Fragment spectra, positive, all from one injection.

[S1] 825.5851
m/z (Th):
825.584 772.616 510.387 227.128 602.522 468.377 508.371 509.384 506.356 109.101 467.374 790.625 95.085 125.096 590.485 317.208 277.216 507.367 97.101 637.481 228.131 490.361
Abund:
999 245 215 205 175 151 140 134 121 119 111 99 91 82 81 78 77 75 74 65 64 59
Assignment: Low-mass fragments fit 125.096 C8H13O+, 109.101 C8H13+, 97.101 C7H13+, 95.085 C7H11+. The spectrum may be mixed. Eluted at 372 s. Collision energy 35.

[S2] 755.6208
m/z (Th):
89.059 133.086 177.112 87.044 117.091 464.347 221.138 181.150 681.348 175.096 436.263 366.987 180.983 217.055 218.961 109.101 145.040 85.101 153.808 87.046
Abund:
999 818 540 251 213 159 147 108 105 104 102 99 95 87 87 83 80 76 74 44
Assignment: Best ion formula, uncertain: C44H84NO8+. The selected precursor is its M+1 isotope peak. Confidence 0.63. The spectrum may be mixed. Eluted at 373 s. Collision energy 35.

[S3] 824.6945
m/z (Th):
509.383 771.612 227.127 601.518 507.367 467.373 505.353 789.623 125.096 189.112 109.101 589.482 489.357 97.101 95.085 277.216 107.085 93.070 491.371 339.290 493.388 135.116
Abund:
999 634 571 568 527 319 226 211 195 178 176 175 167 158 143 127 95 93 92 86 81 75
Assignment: Best ion formula, uncertain: C49H94NO8+. The spectrum may be mixed. Eluted at 374 s. Collision energy 35.
Fragment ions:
93.070 C7H9+
95.085 C7H11+
97.101 C7H13+
107.085 C8H11+
109.101 C8H13+
125.096 C8H13O+
189.112 C9H17O4+
227.127 C12H19O4+
277.216 C18H29O2+
467.373 C28H51O5+
493.388 C30H53O5+
509.383 C30H53O6+

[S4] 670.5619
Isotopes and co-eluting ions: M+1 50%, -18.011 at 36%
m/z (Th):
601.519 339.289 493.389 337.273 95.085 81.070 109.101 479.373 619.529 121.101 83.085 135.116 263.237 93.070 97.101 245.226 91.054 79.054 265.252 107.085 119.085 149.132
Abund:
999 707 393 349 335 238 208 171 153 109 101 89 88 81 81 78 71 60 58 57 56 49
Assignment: The ion is C39H76NO7+. Confidence 0.91. Eluted at 374 s. Collision energy 35.
Fragment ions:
79.054 C6H7+
81.070 C6H9+
83.085 C6H11+
91.054 C7H7+
93.070 C7H9+
95.085 C7H11+
97.101 C7H13+
107.085 C8H11+
109.101 C8H13+
119.085 C9H11+
149.132 C11H17+
245.226 C18H29+
263.237 C18H31O+
265.252 C18H33O+
337.273 C21H37O3+
339.289 C21H39O3+

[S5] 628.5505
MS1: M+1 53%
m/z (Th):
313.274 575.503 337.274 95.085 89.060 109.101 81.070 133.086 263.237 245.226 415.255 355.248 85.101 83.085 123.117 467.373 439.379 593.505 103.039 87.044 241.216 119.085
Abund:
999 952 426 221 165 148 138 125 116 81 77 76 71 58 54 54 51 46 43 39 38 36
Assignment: C37H74NO6+; most likely C37H70O6 as [M+NH4]+. No structure assigned. Confidence 0.97. Eluted at 375 s. Collision energy 35.
Fragment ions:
81.070 C6H9+
83.085 C6H11+
85.101 C6H13+
95.085 C7H11+
103.039 C4H7O3+
109.101 C8H13+
123.117 C9H15+
245.226 C18H29+
263.237 C18H31O+
313.274 C19H37O3+
337.274 C21H37O3+
439.379 C27H51O4+
575.503 C37H67O4+ (2 H2O + NH3 lost)

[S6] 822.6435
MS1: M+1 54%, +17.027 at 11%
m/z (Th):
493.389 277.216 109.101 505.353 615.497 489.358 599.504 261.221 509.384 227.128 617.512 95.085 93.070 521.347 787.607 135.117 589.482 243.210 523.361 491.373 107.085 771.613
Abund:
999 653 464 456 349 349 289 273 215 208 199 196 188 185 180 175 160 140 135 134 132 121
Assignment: Best ion formula, uncertain: C48H88NO9+. Confidence 0.53. Eluted at 376 s. Collision energy 35.
Fragment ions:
93.070 C7H9+
95.085 C7H11+
107.085 C8H11+
109.101 C8H13+
227.128 C12H19O4+
243.210 C18H27+
261.221 C18H29O+
277.216 C18H29O2+
489.358 C30H49O5+
491.373 C30H51O5+
493.389 C30H53O5+
505.353 C30H49O6+
509.384 C30H53O6+
521.347 C30H49O7+
523.361 C30H51O7+
589.482 C37H65O5+
599.504 C39H67O4+
615.497 C39H67O5+
617.512 C39H69O5+
787.607 C48H83O8+ (H2O + NH3 lost)

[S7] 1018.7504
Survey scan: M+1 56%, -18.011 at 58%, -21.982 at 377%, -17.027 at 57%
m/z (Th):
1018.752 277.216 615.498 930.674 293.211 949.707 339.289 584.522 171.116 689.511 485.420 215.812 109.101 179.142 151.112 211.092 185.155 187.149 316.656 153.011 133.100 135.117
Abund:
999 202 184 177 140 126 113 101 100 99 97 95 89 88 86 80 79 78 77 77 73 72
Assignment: Best ion formula, uncertain: C59H104NO12+. This scan alone may not settle the call. Confidence 0.71. Eluted at 377 s. Collision energy 35.
Fragment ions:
109.101 C8H13+
151.112 C10H15O+
171.116 C13H15+
179.142 C12H19O+
187.149 C14H19+
277.216 C18H29O2+
293.211 C18H29O3+
339.289 C21H39O3+
485.420 C29H57O5+
584.522 C35H70NO5+
615.498 C39H67O5+
930.674 C55H94O11+•
1018.752 C59H104NO12+ precursor

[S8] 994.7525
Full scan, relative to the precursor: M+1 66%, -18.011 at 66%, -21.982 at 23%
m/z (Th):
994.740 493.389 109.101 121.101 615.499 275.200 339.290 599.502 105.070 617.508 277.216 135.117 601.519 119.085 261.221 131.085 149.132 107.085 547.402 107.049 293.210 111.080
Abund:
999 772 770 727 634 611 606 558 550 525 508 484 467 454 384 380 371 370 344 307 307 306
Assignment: Low-mass fragments fit 149.132 C11H17+, 131.085 C10H11+, 119.085 C9H11+, 111.080 C7H11O+, 109.101 C8H13+, 107.085 C8H11+, 107.049 C7H7O+, 105.070 C8H9+. Eluted at 377 s. Collision energy 35.

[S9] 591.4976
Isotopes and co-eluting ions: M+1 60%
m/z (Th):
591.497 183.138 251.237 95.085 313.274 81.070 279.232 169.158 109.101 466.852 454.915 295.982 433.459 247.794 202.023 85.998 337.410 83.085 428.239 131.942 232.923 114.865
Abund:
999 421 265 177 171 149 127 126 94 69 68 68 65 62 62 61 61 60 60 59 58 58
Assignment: Candidate ion formulas, none certain: C37H67O5+ (score 0.72, explains 57%). Assuming C37H67O5+: fragments: 313.274 C19H37O3+, 279.232 C18H31O2+, 251.237 C17H31O+, 183.138 C11H19O2+, 169.158 C11H21O+, 109.101 C8H13+, 95.085 C7H11+, 83.085 C6H11+, 81.070 C6H9+. Eluted at 378 s. Collision energy 35.

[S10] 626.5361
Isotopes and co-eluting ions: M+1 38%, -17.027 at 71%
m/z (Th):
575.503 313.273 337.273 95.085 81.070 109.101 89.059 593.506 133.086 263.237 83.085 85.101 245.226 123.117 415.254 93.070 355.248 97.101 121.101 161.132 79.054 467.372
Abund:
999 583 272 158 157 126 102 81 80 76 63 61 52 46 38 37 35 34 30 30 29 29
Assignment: Best ion formula, uncertain: C37H72NO6+. Confidence 0.65. Eluted at 379 s. Collision energy 35.
Fragment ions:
81.070 C6H9+
83.085 C6H11+
85.101 C6H13+
95.085 C7H11+
109.101 C8H13+
123.117 C9H15+
245.226 C18H29+
263.237 C18H31O+
313.273 C19H37O3+
337.273 C21H37O3+

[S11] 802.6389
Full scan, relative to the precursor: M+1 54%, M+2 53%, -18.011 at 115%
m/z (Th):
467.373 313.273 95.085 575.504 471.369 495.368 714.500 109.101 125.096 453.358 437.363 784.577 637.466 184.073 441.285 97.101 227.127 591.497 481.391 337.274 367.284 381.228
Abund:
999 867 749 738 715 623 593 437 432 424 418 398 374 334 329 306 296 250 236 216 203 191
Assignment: Low-mass fragments fit 125.096 C8H13O+, 109.101 C8H13+, 97.101 C7H13+, 95.085 C7H11+. Eluted at 379 s. Collision energy 35.

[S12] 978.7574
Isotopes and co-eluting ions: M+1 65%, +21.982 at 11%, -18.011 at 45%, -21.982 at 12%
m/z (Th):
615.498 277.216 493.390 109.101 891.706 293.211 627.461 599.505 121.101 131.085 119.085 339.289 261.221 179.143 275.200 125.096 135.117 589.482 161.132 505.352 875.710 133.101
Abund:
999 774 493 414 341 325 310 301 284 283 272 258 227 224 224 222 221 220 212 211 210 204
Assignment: Low-mass fragments fit 161.132 C12H17+, 131.085 C10H11+, 125.096 C8H13O+, 119.085 C9H11+, 109.101 C8H13+. Eluted at 380 s. Collision energy 35.

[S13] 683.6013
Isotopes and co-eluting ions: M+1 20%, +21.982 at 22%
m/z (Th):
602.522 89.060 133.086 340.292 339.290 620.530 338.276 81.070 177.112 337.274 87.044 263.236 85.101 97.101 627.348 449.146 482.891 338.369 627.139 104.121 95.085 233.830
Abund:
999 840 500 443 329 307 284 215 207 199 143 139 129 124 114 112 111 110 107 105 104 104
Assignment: The ion is C41H80NO6+. The selected precursor is its M+1 isotope peak. Confidence 0.94. Eluted at 380 s. Collision energy 35.

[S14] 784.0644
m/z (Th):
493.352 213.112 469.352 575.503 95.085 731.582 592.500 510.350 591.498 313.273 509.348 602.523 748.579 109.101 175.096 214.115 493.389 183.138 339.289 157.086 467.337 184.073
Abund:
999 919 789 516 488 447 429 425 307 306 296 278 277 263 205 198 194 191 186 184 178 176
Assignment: Low-mass fragments fit 157.086 C8H13O3+, 109.101 C8H13+, 95.085 C7H11+. The spectrum may be mixed. Eluted at 380 s. Collision energy 35.

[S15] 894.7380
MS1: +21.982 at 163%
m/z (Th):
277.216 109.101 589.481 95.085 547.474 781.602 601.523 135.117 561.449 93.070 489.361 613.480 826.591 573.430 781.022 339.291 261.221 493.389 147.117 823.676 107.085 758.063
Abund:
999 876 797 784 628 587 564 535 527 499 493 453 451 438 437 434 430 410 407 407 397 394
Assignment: Low-mass fragments fit 147.117 C11H15+, 109.101 C8H13+, 107.085 C8H11+, 95.085 C7H11+, 93.070 C7H9+. Eluted at 380 s. Collision energy 35.

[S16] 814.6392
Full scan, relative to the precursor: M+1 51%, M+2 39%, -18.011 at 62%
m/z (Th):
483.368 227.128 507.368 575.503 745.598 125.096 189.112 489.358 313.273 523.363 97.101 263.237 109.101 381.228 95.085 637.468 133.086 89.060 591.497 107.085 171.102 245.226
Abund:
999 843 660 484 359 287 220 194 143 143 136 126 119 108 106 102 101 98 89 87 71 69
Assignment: Best ion formula, uncertain: C46H88NO10+. Eluted at 381 s. Collision energy 35.
Fragment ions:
95.085 C7H11+
97.101 C7H13+
107.085 C8H11+
109.101 C8H13+
125.096 C8H13O+
171.102 C9H15O3+
189.112 C9H17O4+
227.128 C12H19O4+
245.226 C18H29+
263.237 C18H31O+
313.273 C19H37O3+
381.228 C21H33O6+
483.368 C28H51O6+
575.503 C37H67O4+
591.497 C37H67O5+

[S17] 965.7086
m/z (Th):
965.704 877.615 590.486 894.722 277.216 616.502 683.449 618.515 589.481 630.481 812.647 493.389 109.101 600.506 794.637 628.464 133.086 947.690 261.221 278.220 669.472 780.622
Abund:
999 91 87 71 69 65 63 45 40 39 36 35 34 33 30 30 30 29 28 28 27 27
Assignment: Low-mass fragments fit 109.101 C8H13+. The spectrum may be mixed. Eluted at 382 s. Collision energy 35.

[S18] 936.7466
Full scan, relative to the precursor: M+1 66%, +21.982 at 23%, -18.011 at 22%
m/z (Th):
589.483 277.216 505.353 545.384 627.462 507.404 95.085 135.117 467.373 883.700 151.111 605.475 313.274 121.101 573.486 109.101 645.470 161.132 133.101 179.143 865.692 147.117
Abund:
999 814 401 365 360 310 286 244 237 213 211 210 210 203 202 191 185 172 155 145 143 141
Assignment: Low-mass fragments fit 161.132 C12H17+, 151.111 C10H15O+, 147.117 C11H15+, 109.101 C8H13+, 95.085 C7H11+. Eluted at 383 s. Collision energy 35.

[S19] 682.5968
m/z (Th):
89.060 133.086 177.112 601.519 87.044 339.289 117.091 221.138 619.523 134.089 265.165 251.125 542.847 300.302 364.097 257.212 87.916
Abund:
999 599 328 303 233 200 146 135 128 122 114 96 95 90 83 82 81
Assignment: Best ion formula, uncertain: C41H80NO6+. Confidence 0.61. The spectrum may be mixed. Eluted at 383 s. Collision energy 35.
Fragment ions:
87.044 C4H7O2+
117.091 C6H13O2+
339.289 C21H39O3+
601.519 C39H69O4+ (C2H11NO2 lost)

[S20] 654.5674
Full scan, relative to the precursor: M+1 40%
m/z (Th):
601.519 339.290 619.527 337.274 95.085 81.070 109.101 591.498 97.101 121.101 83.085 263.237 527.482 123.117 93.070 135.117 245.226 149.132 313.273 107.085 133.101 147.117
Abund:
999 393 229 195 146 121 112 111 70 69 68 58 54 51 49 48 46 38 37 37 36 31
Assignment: C39H76NO6+; most likely C39H72O6 as [M+NH4]+. No structure assigned. Confidence 0.98. Eluted at 383 s. Collision energy 35.
Fragment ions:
81.070 C6H9+
83.085 C6H11+
93.070 C7H9+
95.085 C7H11+
97.101 C7H13+
109.101 C8H13+
123.117 C9H15+
245.226 C18H29+
263.237 C18H31O+
337.274 C21H37O3+
339.290 C21H39O3+
527.482 C36H63O2+
591.498 C37H67O5+ (C2H9NO lost)
601.519 C39H69O4+ (2 H2O + NH3 lost)
619.527 C39H71O5+ (H2O + NH3 lost)

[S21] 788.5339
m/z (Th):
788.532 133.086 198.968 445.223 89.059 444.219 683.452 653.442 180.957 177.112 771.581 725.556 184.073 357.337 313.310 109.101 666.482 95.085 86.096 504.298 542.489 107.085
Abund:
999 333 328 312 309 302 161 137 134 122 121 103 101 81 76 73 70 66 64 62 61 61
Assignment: Low-mass fragments fit 109.101 C8H13+, 107.085 C8H11+, 95.085 C7H11+, 89.059 C4H9O2+, 86.096 C5H12N+. Commonly read as 89.059 (polyethylene glycol unit), though other structures fit. Eluted at 384 s. Collision energy 35.

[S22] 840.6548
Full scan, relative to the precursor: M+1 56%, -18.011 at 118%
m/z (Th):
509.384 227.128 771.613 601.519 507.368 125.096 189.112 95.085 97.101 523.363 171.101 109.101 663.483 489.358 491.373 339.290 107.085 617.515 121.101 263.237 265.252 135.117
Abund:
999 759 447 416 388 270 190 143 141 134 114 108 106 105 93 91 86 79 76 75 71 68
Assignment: Low-mass fragments fit 171.101 C9H15O3+, 125.096 C8H13O+, 109.101 C8H13+, 107.085 C8H11+, 97.101 C7H13+, 95.085 C7H11+. Eluted at 384 s. Collision energy 35.

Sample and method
Organism: Homo sapiens
Mass spectrometer: Obitrap ID-X Tribrid
Study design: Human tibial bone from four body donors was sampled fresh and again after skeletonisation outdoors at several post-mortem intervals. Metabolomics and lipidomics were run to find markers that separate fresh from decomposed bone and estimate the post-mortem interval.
Material: tibial bone
Decomposition stage: Skeletonised
Method: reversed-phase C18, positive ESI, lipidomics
Time: 872 days post-mortem
Clinical group: deceased body donor
Project: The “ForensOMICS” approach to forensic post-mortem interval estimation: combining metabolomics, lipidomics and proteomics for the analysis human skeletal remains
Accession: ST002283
